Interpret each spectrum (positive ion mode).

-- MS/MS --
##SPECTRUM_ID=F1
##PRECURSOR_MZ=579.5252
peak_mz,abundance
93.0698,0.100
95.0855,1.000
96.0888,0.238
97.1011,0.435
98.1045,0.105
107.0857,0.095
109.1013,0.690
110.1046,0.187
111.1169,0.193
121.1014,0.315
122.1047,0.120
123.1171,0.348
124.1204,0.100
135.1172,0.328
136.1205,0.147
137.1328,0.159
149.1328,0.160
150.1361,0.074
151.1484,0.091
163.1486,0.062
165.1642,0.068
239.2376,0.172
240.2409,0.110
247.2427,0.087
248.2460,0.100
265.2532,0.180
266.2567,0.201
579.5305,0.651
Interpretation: Fragments with one fitting formula: 165.1642 C12H21+, 163.1486 C12H19+, 151.1484 C11H19+, 149.1328 C11H17+, 137.1328 C10H17+, 135.1172 C10H15+, 123.1171 C9H15+, 121.1014 C9H13+, 111.1169 C8H15+, 109.1013 C8H13+, 107.0857 C8H11+, 97.1011 C7H13+, 95.0855 C7H11+, 93.0698 C7H9+. Ranked ion formulas (unconfirmed): C39H67N2O+ (score 0.22, explains 68%). Retention 4278 s.

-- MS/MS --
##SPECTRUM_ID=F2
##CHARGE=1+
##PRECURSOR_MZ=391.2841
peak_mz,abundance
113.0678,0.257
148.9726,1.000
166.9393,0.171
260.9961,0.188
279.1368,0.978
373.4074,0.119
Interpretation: Tentative composition C24H39O4+. This scan alone may not settle the call. Much of the strong signal is not assigned to this ion. Retention 4266 s.

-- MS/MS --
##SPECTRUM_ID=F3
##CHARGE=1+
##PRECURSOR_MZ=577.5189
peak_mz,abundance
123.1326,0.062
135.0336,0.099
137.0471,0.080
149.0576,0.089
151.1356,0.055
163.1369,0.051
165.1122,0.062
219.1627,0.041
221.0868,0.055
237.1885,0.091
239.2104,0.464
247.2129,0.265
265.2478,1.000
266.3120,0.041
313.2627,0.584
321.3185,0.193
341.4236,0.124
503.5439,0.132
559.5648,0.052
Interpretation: Tentative composition C37H69O4+. This scan alone may not settle the call. Retention 4286 s.

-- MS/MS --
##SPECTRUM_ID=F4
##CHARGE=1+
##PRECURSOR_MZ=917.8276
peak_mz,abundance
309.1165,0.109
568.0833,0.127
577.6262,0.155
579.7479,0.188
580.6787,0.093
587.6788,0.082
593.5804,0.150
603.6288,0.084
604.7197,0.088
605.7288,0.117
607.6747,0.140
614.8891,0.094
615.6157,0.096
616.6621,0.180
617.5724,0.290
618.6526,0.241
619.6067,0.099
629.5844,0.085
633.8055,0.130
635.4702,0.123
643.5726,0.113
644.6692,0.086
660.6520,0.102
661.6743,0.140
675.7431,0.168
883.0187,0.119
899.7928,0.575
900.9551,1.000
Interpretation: Tentative composition C57H109N2O6+. This scan alone may not settle the call. Retention 4271 s.

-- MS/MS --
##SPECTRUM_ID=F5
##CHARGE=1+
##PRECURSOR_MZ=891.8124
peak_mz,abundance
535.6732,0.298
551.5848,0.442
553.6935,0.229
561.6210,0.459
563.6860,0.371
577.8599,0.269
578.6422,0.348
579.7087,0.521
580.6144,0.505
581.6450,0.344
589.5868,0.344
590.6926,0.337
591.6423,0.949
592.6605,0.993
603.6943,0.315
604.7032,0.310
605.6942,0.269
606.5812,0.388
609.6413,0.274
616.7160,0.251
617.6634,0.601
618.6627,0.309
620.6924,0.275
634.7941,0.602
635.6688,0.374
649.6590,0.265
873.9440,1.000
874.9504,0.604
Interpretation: Tentative composition C55H107N2O6+. Another ion of the same compound would help confirm this. Retention 4271 s.

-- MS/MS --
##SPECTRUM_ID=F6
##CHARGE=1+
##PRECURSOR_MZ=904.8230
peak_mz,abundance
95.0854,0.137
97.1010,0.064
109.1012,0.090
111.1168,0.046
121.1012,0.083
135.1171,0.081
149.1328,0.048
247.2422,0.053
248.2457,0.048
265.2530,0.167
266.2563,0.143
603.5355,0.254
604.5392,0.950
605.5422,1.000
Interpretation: Tentative composition C57H108NO6+. What was isolated is the M+2 isotope of that ion. Retention 4270 s.

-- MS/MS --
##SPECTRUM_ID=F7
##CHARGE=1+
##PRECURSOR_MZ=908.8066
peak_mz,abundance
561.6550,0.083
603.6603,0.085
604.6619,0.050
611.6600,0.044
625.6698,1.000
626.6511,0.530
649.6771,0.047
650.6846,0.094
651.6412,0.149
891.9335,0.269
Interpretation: Tentative composition C59H106NO5+. Another ion of the same compound would help confirm this. Retention 4267 s.

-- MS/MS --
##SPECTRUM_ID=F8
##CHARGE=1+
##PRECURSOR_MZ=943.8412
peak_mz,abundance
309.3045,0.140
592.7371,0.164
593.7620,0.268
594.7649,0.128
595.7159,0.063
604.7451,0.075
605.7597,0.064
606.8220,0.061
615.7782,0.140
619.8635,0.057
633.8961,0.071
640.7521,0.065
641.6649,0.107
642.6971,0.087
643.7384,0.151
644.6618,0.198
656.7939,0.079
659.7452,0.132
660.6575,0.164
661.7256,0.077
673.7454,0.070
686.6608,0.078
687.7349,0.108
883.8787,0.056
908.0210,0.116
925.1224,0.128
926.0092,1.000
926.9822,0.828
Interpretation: Tentative composition C59H111N2O6+. Another ion of the same compound would help confirm this. Retention 4277 s.

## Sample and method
Sample origin: Homo sapiens
Acquired on: LTQ Orbitrap Velos
Preparation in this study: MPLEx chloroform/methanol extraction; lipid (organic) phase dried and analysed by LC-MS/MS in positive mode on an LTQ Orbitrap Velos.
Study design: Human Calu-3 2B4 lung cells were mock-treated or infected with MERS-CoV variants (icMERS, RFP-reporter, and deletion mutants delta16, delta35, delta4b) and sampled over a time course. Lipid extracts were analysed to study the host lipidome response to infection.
Run details: method: lipidomics, positive mode; material: Calu-3 2B4 cells; treatment: mock infection; time: 7 hours
Title: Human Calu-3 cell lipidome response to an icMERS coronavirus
